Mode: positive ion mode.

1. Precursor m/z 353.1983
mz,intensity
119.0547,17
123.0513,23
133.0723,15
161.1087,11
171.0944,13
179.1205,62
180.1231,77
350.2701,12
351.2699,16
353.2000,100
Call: No formula scored well. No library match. Observed at 6.2 min.

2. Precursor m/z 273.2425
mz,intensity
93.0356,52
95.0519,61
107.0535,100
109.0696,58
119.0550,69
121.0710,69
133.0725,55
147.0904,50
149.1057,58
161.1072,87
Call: No formula scored well. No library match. Observed at 7.2 min.

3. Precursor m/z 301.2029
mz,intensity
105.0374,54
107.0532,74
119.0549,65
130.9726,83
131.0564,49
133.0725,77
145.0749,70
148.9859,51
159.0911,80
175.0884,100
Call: No formula scored well. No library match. Observed at 7.4 min.

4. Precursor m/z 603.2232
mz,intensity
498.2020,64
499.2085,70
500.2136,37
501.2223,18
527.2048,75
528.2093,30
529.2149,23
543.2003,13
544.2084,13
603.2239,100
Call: Mass differences fit C2H4O2 to 543.2003. Candidate ion formulas, none certain: C26H39N2O12S+, score 0.15. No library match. Observed at 7.2 min.

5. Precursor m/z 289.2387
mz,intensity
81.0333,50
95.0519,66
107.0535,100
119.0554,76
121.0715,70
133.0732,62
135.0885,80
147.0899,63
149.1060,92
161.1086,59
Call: By mass alone: 81.0333 C5H5O+. No formula scored well. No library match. Observed at 6.9 min.

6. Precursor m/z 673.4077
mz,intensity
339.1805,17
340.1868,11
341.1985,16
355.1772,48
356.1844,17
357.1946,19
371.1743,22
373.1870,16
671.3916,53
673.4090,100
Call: Best ion formula, uncertain: C40H58NaO7+. This ion alone may not settle the call. Observed at 7.1 min.

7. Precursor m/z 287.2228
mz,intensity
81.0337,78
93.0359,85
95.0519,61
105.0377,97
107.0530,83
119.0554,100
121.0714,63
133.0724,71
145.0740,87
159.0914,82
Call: By mass alone: 81.0337 C5H5O+. No formula scored well. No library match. Observed at 7.6 min.

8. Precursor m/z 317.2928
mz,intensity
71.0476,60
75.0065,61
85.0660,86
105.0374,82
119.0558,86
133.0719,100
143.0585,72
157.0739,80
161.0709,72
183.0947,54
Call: No formula scored well. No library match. Observed at 6.5 min.

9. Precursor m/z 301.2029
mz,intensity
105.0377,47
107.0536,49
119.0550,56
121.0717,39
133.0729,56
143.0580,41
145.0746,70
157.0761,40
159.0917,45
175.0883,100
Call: By mass alone: 157.0761 C10H9N2+. No formula scored well. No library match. Observed at 6.3 min.

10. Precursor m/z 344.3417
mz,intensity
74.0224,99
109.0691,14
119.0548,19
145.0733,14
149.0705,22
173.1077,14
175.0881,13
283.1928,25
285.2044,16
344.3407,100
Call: No formula scored well. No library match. Observed at 6.8 min.

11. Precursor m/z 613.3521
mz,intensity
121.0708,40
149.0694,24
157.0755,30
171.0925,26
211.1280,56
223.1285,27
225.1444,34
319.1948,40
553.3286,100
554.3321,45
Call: Mass differences fit C2H4O2 to 553.3286. By mass alone: 157.0755 C10H9N2+. No formula scored well. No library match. Observed at 7.2 min.

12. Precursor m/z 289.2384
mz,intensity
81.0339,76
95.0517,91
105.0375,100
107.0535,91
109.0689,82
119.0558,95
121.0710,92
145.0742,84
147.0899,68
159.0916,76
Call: By mass alone: 81.0339 C5H5O+. No formula scored well. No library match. Observed at 7.6 min.

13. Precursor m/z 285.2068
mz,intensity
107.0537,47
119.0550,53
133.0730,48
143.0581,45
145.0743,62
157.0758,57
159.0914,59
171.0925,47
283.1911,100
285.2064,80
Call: By mass alone: 157.0758 C10H9N2+. No formula scored well. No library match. Observed at 6.4 min.

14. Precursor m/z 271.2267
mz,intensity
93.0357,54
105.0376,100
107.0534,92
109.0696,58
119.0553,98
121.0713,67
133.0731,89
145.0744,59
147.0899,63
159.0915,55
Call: No formula scored well. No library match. Observed at 6.8 min.

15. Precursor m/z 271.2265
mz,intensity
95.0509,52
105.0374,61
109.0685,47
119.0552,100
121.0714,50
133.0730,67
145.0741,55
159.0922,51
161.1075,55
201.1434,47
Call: No formula scored well. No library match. Observed at 7.7 min.

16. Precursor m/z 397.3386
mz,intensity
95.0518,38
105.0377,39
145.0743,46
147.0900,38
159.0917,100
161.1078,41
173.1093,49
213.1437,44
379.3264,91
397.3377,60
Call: Mass differences fit H2O to 379.3264. By mass alone: 161.1078 C10H13N2+. No formula scored well. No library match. Observed at 6.2 min.

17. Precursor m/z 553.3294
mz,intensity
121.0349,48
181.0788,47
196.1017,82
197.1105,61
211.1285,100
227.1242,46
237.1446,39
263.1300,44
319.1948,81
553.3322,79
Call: No formula scored well. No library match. Observed at 7.0 min.

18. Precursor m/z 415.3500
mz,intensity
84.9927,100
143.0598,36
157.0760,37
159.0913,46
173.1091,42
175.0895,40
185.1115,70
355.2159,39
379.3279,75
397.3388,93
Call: Mass differences fit H2O to 397.3388, 2 H2O to 379.3279. By mass alone: 157.0760 C10H9N2+, 143.0598 C9H7N2+. No formula scored well. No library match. Observed at 6.2 min.

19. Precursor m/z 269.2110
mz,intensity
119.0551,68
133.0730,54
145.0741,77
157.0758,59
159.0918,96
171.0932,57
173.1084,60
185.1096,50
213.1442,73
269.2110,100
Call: No formula scored well. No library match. Observed at 7.5 min.

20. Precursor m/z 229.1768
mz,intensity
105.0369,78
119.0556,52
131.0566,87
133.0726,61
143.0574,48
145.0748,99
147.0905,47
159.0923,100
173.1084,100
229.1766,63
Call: No formula scored well. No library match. Observed at 7.5 min.

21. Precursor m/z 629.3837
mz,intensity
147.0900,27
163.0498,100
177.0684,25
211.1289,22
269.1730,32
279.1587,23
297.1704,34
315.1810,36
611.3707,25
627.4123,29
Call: Mass differences fit H2O to 611.3707. No formula scored well. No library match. Observed at 7.2 min.

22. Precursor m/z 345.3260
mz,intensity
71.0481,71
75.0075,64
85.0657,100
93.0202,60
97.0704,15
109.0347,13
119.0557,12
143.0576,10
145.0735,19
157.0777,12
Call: By mass alone: 75.0075 C2H3O3+. No formula scored well. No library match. Observed at 7.4 min.

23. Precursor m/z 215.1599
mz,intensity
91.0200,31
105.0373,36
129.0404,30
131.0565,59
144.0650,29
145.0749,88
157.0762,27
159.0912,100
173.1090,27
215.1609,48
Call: No formula scored well. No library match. Observed at 6.9 min.

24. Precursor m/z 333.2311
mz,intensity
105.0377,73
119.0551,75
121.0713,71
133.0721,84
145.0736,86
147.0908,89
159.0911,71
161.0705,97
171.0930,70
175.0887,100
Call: No formula scored well. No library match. Observed at 6.3 min.

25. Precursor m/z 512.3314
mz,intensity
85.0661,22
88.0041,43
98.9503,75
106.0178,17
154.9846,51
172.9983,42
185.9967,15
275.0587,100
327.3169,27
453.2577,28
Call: Mass differences fit C3H9N to 453.2577. No formula scored well. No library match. Observed at 6.2 min.

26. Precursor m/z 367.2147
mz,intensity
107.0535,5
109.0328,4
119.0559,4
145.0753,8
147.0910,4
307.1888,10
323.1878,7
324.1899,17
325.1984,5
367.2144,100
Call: No formula scored well. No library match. Observed at 6.4 min.

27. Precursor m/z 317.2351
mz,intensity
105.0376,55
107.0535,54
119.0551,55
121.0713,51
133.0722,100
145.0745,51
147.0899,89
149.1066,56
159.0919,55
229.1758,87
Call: No formula scored well. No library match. Observed at 7.8 min.

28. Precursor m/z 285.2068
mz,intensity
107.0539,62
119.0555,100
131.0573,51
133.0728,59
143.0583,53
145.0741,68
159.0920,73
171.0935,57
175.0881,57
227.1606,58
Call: No formula scored well. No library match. Observed at 7.0 min.

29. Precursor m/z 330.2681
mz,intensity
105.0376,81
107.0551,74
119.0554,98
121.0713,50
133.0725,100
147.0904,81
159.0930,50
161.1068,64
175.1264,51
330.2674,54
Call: No formula scored well. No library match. Observed at 7.6 min.

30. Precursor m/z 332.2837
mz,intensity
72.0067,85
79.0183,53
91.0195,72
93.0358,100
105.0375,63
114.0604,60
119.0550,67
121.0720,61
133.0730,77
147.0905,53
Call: By mass alone: 79.0183 C5H3O+. No formula scored well. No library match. Observed at 7.5 min.

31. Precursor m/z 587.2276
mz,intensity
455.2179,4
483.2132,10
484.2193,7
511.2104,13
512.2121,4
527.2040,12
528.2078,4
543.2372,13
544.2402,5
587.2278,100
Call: Mass differences fit CO2 to 543.2372, C2H4O2 to 527.2040. No formula scored well. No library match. Observed at 7.6 min.

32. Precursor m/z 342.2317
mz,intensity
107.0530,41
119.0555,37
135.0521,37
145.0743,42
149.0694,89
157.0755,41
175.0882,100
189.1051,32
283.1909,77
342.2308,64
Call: No formula scored well. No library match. Observed at 6.7 min.

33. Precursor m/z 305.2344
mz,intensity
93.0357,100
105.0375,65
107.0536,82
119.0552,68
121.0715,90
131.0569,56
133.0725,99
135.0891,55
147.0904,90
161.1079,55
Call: No formula scored well. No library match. Observed at 7.2 min.

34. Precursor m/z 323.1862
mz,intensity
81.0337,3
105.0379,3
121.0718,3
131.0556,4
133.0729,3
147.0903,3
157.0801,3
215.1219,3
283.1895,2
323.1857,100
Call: By mass alone: 81.0337 C5H5O+. No formula scored well. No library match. Observed at 6.4 min.

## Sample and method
Sample origin: Sarcophyton trocheliophorum
Acquired on: maXis
Latitude and longitude as deposited: 7.70 N, 134.56 E
Material: soft coral crude extract
Method: C18 reverse phase, ESI positive, maXis
Extract: dichloromethane-methanol (1:1)
Project: Sarcophyton coral samples from Palau
Keywords: Sarcophyton, cembrane, cembranoid, terpene, diterpene, Palau
